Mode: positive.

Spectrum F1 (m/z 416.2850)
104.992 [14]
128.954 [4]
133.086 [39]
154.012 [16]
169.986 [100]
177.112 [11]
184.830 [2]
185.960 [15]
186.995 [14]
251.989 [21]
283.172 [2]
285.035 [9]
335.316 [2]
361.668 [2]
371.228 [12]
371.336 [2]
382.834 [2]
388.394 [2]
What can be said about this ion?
Precursor loses C2H7N to 371.228. Fragments with one fitting formula: 133.086 C6H13O3+. Commonly read as 133.086 (polyethylene glycol unit), though other structures fit. No confident formula. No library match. RT = 3.3 min

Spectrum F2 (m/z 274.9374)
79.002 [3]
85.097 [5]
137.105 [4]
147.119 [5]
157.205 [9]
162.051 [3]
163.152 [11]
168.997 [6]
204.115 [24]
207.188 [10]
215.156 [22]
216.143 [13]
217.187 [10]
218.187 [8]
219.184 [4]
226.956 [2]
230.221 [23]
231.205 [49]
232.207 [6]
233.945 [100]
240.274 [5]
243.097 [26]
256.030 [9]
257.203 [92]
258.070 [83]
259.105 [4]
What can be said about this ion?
Reads as inorganic or metal-containing ion. This scan alone may not settle the call. RT = 3.7 min

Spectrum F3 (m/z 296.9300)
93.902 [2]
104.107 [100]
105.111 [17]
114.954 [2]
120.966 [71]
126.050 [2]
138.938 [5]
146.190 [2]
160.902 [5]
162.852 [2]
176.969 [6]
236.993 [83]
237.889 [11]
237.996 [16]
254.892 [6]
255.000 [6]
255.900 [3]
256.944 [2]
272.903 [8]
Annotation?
Reads as inorganic or metal-containing ion. This scan alone may not settle the call. RT = 3.5 min

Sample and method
Organism or sample type: Mus musculus
MS platform: LTQ Orbitrap Velos
This injection: treatment: mock infection (PBS); method: lipidomics LC-MS/MS positive mode, LTQ Orbitrap Velos; time: 4 days; material: lung
Study: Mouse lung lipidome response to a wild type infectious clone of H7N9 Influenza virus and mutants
